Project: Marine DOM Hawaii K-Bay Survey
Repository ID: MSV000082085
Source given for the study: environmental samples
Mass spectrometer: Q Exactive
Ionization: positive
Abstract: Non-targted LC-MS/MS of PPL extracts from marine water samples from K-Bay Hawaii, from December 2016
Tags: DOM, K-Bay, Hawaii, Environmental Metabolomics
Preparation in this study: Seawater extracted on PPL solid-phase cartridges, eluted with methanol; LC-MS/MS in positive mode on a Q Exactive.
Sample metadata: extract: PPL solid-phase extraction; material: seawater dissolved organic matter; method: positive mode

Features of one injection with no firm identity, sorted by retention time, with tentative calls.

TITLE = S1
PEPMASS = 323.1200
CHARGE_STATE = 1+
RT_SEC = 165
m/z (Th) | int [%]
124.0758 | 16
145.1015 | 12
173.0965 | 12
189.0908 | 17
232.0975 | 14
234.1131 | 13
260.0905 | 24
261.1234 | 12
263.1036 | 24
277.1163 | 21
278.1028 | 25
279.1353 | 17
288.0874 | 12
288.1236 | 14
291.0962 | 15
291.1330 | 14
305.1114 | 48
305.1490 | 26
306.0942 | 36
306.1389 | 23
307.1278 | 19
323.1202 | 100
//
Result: Losses from the precursor: NH3 to 306.0942. Fragments with one fitting formula: 145.1015 C11H13+.

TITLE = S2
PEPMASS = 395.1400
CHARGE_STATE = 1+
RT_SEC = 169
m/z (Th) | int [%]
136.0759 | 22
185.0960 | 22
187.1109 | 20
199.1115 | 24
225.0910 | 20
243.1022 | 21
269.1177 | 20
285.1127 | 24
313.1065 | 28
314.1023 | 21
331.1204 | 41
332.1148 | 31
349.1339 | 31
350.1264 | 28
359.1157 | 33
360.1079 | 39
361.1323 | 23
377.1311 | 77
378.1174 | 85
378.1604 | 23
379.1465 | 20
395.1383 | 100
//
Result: Tentative composition C22H20FN2O4+. This scan alone may not settle the call.
Assigned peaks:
- m/z 395.1383 C22H20FN2O4+ (precursor)
- m/z 377.1311 C22H18FN2O3+ loss of H2O
- m/z 361.1323 C22H19NO4+•
- m/z 359.1157 C22H17NO4+•
- m/z 350.1264 C20H18N2O4+•
- m/z 349.1339 C21H18FN2O2+ loss of CH2O2
- m/z 332.1148 C20H16N2O3+•
- m/z 285.1127 C17H17O4+
- m/z 199.1115 C14H15O+
- m/z 187.1109 C13H15O+
- m/z 185.0960 C13H13O+
- m/z 136.0759 C8H10NO+

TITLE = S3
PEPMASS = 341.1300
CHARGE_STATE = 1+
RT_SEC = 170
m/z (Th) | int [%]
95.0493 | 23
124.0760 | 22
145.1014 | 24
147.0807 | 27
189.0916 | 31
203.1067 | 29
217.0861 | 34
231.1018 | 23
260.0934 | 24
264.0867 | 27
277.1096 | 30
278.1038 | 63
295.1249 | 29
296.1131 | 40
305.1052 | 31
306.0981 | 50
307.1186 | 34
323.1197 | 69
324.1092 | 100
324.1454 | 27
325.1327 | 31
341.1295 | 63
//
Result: Likely metal adduct ion.

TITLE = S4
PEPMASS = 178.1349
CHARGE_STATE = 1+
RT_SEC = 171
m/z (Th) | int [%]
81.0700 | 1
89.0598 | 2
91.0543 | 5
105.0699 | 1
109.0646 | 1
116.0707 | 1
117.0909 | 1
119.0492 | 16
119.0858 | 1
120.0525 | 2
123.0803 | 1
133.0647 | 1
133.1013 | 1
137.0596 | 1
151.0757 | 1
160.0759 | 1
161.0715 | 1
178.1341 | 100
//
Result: Fragments with one fitting formula: 105.0699 C8H9+, 91.0543 C7H7+.

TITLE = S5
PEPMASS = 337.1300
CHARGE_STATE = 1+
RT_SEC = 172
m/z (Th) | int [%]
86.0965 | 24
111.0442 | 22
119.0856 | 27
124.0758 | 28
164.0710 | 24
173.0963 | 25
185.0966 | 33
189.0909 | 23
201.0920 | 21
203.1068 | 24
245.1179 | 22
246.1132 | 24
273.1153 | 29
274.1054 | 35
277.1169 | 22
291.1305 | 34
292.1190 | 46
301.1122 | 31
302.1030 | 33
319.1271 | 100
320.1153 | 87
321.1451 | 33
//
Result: Likely metal adduct ion.

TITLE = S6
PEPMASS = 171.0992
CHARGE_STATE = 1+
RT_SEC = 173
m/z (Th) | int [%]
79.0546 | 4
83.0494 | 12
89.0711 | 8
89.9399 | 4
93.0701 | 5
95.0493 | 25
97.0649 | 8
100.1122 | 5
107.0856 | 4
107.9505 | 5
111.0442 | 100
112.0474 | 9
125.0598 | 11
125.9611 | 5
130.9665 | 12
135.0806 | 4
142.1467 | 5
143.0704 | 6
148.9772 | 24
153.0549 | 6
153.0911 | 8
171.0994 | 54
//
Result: No confident match or formula.

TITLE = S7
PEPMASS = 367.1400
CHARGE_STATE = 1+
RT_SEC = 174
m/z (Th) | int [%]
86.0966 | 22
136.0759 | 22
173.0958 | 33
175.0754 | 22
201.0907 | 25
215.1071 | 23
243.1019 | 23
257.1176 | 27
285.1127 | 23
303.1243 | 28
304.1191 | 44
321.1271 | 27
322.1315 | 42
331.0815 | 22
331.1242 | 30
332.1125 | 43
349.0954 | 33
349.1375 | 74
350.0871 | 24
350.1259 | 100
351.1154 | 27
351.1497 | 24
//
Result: Losses from the precursor: CH2O2 + H2O to 303.1243. Fragments with one fitting formula: 86.0966 C5H12N+.

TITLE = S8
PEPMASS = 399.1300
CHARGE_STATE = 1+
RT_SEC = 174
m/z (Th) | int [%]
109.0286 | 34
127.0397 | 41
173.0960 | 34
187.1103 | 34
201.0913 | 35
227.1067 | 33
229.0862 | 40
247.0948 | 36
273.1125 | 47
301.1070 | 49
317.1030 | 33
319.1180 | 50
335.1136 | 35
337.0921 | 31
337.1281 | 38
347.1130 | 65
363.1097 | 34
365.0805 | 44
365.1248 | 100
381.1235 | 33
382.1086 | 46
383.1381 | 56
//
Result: Likely metal adduct ion.

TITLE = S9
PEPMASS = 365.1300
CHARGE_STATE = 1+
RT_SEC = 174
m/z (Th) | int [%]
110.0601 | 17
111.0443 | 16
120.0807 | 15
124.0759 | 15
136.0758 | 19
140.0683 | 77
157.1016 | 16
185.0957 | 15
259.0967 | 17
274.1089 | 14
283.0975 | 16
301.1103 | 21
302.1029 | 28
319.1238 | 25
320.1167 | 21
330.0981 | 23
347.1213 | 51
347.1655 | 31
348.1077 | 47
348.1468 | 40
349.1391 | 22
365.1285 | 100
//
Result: Likely metal adduct ion.

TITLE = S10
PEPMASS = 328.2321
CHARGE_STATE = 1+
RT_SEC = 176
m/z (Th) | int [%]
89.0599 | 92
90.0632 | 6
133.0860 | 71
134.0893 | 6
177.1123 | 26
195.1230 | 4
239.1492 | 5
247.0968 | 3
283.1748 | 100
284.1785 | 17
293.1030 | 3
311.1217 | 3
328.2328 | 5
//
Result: Tentatively CCOCCOCCOCCOCCOCCOCCO (C14H30O7, [M+NH4]+).
Possible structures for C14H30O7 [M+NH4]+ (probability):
- CCOCCOCCOCCOCCOCCOCCO: 61%
- something else: 39%
Assigned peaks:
- m/z 328.2328 C14H34NO7+ (precursor)
- m/z 283.1748 C12H27O7+ loss of C2H7N
- m/z 239.1492 C10H23O6+ loss of C4H11NO
- m/z 195.1230 C8H19O5+
- m/z 177.1123 C8H17O4+
- m/z 133.0860 C6H13O3+
- m/z 89.0599 C4H9O2+

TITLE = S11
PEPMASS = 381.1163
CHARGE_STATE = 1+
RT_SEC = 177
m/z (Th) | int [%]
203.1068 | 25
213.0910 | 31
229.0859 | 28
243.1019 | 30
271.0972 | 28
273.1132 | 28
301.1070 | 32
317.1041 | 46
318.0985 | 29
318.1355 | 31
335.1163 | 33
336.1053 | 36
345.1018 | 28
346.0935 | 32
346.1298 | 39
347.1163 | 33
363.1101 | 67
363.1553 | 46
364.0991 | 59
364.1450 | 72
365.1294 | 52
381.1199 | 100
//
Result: Likely metal adduct ion.

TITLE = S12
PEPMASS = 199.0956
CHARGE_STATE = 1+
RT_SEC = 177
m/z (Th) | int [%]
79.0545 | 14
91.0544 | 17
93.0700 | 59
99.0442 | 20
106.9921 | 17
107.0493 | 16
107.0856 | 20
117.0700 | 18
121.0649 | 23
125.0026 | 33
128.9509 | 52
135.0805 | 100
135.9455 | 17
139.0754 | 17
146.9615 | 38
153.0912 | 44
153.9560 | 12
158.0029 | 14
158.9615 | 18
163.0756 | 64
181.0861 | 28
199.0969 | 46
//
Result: Likely formula C10H14O4 ([M+H]+, ion C10H15O4+).
Assigned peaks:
- m/z 199.0969 C10H15O4+ (precursor)
- m/z 181.0861 C10H13O3+ loss of H2O
- m/z 163.0756 C10H11O2+ loss of 2 H2O
- m/z 153.0912 C9H13O2+ loss of CH2O2
- m/z 139.0754 C8H11O2+ loss of C2H4O2
- m/z 135.0805 C9H11O+ loss of CH2O2 + H2O
- m/z 121.0649 C8H9O+ loss of C2H6O3
- m/z 117.0700 C9H9+ loss of CH6O4
- m/z 107.0856 C8H11+ loss of C2H4O4
- m/z 107.0493 C7H7O+ loss of C3H8O3
- m/z 99.0442 C5H7O2+
- m/z 93.0700 C7H9+
- m/z 91.0544 C7H7+
- m/z 79.0545 C6H7+

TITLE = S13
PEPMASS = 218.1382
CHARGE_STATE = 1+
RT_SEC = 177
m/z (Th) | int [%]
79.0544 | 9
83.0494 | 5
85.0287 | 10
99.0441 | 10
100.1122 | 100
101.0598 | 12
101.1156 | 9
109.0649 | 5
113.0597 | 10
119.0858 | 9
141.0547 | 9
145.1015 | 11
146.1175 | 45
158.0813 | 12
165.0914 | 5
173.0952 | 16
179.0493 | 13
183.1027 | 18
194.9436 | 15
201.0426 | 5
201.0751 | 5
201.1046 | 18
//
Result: Tentative composition C10H20NO4+.
Assigned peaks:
- m/z 183.1027 C10H15O3+ loss of H2O + NH3
- m/z 165.0914 C10H13O2+ loss of 2 H2O + NH3
- m/z 158.0813 C7H12NO3+ loss of C3H8O
- m/z 146.1175 C7H16NO2+ loss of C3H4O2
- m/z 141.0547 C7H9O3+ loss of C3H11NO
- m/z 119.0858 C9H11+ loss of CH9NO4
- m/z 113.0597 C6H9O2+
- m/z 109.0649 C7H9O+
- m/z 101.0598 C5H9O2+
- m/z 100.1122 C6H14N+
- m/z 99.0441 C5H7O2+
- m/z 85.0287 C4H5O2+
- m/z 83.0494 C5H7O+
- m/z 79.0544 C6H7+

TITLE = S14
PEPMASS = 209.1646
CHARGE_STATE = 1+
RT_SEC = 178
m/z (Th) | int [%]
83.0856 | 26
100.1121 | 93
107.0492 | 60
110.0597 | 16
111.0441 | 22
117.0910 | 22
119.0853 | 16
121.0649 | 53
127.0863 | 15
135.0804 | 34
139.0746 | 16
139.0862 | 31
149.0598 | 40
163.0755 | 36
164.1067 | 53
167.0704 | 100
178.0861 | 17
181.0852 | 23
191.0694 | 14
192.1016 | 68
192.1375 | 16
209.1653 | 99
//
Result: The ion is C12H21N2O+. This scan alone may not settle the call.
Assigned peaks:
- m/z 209.1653 C12H21N2O+ (precursor)
- m/z 192.1375 C12H18NO+ loss of NH3
- m/z 164.1067 C10H14NO+ loss of C2H7N
- m/z 139.0862 C7H11N2O+ loss of C5H10
- m/z 135.0804 C9H11O+ loss of C3H10N2
- m/z 127.0863 C6H11N2O+ loss of C6H10
- m/z 121.0649 C8H9O+ loss of C4H12N2
- m/z 119.0853 C9H11+ loss of C3H10N2O
- m/z 110.0597 C6H8NO+ loss of C6H13N
- m/z 107.0492 C7H7O+
- m/z 100.1121 C6H14N+
- m/z 83.0856 C6H11+

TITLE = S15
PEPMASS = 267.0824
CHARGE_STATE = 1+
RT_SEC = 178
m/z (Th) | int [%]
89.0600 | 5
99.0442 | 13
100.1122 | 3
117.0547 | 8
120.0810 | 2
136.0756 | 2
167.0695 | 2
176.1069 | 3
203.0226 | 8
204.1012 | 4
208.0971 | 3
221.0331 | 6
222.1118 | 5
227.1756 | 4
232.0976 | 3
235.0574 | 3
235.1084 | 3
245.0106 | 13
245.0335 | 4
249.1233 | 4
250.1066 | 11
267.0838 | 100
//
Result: Losses from the precursor: CH4O to 235.0574. Fragments with one fitting formula: 117.0547 C5H9O3+, 89.0600 C4H9O2+.

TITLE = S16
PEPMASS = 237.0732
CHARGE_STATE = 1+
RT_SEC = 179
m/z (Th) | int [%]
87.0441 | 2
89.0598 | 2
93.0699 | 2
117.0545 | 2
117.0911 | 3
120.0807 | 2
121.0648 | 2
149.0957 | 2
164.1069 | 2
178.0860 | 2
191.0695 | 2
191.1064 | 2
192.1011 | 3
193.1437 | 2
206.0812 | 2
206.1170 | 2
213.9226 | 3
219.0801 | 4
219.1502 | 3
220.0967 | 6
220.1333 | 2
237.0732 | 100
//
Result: Fragments with one fitting formula: 117.0545 C5H9O3+, 93.0699 C7H9+, 89.0598 C4H9O2+, 87.0441 C4H7O2+.

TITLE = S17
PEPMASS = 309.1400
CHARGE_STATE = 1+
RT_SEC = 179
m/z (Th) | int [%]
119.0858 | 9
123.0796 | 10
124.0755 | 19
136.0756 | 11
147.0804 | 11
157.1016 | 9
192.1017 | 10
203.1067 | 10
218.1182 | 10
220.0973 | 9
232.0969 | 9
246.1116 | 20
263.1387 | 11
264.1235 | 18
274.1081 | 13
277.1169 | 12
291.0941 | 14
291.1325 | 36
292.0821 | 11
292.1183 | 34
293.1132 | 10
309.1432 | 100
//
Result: Fragments with one fitting formula: 157.1016 C12H13+, 119.0858 C9H11+.

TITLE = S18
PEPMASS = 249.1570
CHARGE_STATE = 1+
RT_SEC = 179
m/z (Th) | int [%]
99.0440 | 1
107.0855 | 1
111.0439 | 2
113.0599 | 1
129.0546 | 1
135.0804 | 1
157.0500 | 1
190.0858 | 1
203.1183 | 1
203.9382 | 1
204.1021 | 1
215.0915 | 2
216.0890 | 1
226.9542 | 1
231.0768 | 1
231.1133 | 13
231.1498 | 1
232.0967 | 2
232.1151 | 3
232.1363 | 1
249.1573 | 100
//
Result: The ion is C12H22N2NaO2+. Another ion of the same compound would help confirm this.

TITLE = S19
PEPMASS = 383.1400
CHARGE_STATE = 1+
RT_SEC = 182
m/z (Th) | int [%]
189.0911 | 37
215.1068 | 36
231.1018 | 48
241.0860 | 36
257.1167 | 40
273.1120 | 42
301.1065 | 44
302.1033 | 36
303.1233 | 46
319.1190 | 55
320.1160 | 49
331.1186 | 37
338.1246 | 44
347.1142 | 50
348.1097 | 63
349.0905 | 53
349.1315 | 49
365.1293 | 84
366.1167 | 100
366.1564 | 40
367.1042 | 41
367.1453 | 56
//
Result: Likely metal adduct ion.

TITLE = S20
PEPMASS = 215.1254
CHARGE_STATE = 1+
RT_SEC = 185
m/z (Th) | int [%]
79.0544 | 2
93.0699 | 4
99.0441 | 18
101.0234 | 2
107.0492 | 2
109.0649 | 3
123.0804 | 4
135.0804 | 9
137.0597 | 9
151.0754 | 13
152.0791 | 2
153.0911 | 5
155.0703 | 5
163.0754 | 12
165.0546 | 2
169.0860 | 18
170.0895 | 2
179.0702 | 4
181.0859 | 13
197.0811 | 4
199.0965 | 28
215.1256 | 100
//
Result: Tentative composition C9H20NaO4+. Another ion of the same compound would help confirm this.

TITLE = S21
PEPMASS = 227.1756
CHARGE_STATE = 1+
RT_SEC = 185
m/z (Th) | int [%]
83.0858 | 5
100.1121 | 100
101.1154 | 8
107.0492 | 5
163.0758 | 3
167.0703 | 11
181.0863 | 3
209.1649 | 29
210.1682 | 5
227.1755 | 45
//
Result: Likely formula C12H22N2O2 ([M+H]+, ion C12H23N2O2+).
Possible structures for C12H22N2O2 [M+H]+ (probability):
- 1,8-diazacyclotetradecane-2,7-dione, O=C1CCCCC(=O)NCCCCCCN1: 51%
- something else: 49%
Assigned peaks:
- m/z 227.1755 C12H23N2O2+ (precursor)
- m/z 209.1649 C12H21N2O+ loss of H2O
- m/z 107.0492 C7H7O+
- m/z 100.1121 C6H14N+
- m/z 83.0858 C6H11+

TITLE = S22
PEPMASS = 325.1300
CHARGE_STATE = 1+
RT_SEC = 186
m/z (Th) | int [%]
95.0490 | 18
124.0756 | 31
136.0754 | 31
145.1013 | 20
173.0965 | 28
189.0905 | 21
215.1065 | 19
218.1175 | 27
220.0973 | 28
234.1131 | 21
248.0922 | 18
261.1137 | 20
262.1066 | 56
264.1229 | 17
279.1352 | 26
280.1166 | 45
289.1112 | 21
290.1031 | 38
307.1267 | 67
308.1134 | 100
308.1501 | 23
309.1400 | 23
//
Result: Likely calcium adduct ion: CaC13H26O5Na+.
